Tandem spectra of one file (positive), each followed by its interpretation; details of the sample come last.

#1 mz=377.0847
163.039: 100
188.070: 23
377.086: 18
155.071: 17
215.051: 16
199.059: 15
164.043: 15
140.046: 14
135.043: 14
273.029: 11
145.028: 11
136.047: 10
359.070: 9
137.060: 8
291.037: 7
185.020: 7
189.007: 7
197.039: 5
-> Ion C16H18NaO9+, likely [M+Na]+ of C16H18O9; structure open. Likely class: Cinnamic acids and derivatives. Another ion of the same compound would help confirm this. RT 1.0 min.
Peaks:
- 137.060 = C8H9O2+
- 140.046 = C7H8O3+•
- 145.028 = C9H5O2+
- 155.071 = C8H11O3+
- 163.039 = C9H7O3+
- 377.086 = precursor

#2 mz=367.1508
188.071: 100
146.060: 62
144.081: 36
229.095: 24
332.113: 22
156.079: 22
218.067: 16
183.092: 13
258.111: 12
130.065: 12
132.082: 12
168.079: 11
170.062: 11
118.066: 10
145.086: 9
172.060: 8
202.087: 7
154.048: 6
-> Likely 1-beta-D-Glucopyranosyl-L-tryptophan, NC(Cc1cn(C2OC(CO)C(O)C(O)C2O)c2ccccc12)C(=O)O (C17H22N2O7, [M+H]+). Likely class: Nucleoside and nucleotide analogues. RT 0.8 min.
Chance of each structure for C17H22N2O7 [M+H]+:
- 1-beta-D-Glucopyranosyl-L-tryptophan, NC(Cc1cn(C2OC(CO)C(O)C(O)C2O)c2ccccc12)C(=O)O (0.71)
- Tryptophan 2-C-mannoside, NC(Cc1c(C2OC(CO)C(O)C(O)C2O)[nH]c2ccccc12)C(=O)O (0.09)
- not listed (0.20)
Peaks:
- 130.065 = C9H8N+ indolylmethyl (quinolinium)
- 132.082 = C9H10N+
- 144.081 = C10H10N+
- 146.060 = C9H8NO+
- 172.060 = C7H10NO4+
- 183.092 = C12H11N2+
- 188.071 = C11H10NO2+
- 202.087 = C12H12NO2+
- 218.067 = C8H12NO6+
- 229.095 = C10H15NO5+•
- 332.113 = C17H18NO6+ (H2O + NH3 lost)

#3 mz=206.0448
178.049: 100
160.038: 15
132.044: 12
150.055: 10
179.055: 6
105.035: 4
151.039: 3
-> [M+H]+ of C10H7NO4; best candidate, uncertain: xanthurenic acid, O=C(O)c1cc(O)c2cccc(O)c2n1. Likely class: Quinolines and derivatives. RT 0.8 min.
Chance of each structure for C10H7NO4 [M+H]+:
- xanthurenic acid, O=C(O)c1cc(O)c2cccc(O)c2n1 (0.66)
- 6-hydroxykynurenic acid, O=C(O)c1cc(=O)c2cc(O)ccc2[nH]1 (0.04)
- not listed (0.30)
Peaks:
- 132.044 = C8H6NO+ (C2H2O3 lost)
- 150.055 = C8H8NO2+ (C2O2 lost)
- 178.049 = C9H8NO3+ (CO lost)

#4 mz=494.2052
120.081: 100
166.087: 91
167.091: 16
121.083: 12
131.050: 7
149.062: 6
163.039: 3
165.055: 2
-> By mass alone: 166.087 C9H12NO2+, 120.081 C8H10N+. No formula scored well. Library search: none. RT 0.6 min.

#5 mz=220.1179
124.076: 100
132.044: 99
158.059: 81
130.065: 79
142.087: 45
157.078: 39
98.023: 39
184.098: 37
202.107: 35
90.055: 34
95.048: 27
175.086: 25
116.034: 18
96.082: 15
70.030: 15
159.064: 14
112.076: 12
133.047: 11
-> Likely pantothenic acid, CC(C)(CO)C(O)C(=O)NCCC(=O)O (C9H17NO5, [M+H]+). Likely class: Organooxygen compounds. This scan alone may not settle the call. RT 0.6 min.
Chance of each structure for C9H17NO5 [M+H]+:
- pantothenic acid, CC(C)(CO)C(O)C(=O)NCCC(=O)O (0.88)
- not listed (0.12)
Peaks:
- 70.030 = C3H4NO+
- 90.055 = C3H8NO2+
- 96.082 = C6H10N+
- 98.023 = C4H4NO2+
- 112.076 = C6H10NO+
- 116.034 = C4H6NO3+ (piece *C(=O)NCCC(=O)O)
- 124.076 = C7H10NO+ (C2H8O4 lost)
- 130.065 = C9H8N+ (H10O5 lost)
- 132.044 = C8H6NO+ (CH12O4 lost)
- 142.087 = C7H12NO2+ (C2H6O3 lost)
- 202.107 = C9H16NO4+ (H2O lost)

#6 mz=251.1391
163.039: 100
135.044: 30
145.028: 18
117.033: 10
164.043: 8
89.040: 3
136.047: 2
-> Likely Caffeoyl putrescin, NCCCCNC(=O)C=Cc1ccc(O)c(O)c1 (C13H18N2O3, [M+H]+). Likely class: Cinnamic acids and derivatives. RT 0.7 min.
Chance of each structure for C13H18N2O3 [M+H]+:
- Caffeoyl putrescin, NCCCCNC(=O)C=Cc1ccc(O)c(O)c1 (0.88)
- not listed (0.12)
Peaks:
- 117.033 = C8H5O+
- 135.044 = C8H7O2+ (piece *C=Cc1ccc(O)c(O)c1)
- 163.039 = C9H7O3+ caffeoyl acylium

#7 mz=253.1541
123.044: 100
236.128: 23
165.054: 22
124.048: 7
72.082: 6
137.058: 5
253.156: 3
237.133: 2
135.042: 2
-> Likely N-(4-aminobutyl)-3-(3,4-dihydroxyphenyl)propanimidic acid, NCCCCNC(=O)CCc1ccc(O)c(O)c1 (C13H20N2O3, [M+H]+). Likely class: Phenols. RT 0.5 min.
Chance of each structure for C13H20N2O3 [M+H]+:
- N-(4-aminobutyl)-3-(3,4-dihydroxyphenyl)propanimidic acid, NCCCCNC(=O)CCc1ccc(O)c(O)c1 (0.73)
- not listed (0.27)
Peaks:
- 123.044 = C7H7O2+ (piece *Cc1ccc(O)c(O)c1)
- 165.054 = C9H9O3+ (piece *C(=O)CCc1ccc(O)c(O)c1)
- 236.128 = C13H18NO3+ (NH3 lost)
- 253.156 = precursor

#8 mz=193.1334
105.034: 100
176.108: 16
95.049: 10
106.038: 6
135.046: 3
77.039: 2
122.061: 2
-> Tentative composition C11H17N2O+. This spectrum alone may not be enough to confirm it. RT 0.8 min.
Chance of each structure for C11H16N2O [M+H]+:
- Aminobutyl benzamide, NCCCCNC(=O)c1ccccc1 (0.15)
- not listed (0.85)
Peaks:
- 95.049 = C6H7O+ (C5H10N2 lost)
- 105.034 = C7H5O+ (C4H12N2 lost)
- 176.108 = C11H14NO+ (NH3 lost)

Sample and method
Source given for the study: food metagenome
MS platform: maXis
Preparation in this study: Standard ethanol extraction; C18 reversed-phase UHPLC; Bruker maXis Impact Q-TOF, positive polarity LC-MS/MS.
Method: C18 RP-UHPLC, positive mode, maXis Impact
Extract: ethanol
Data set: GFOP - Food - Plate12 fruit vegetable
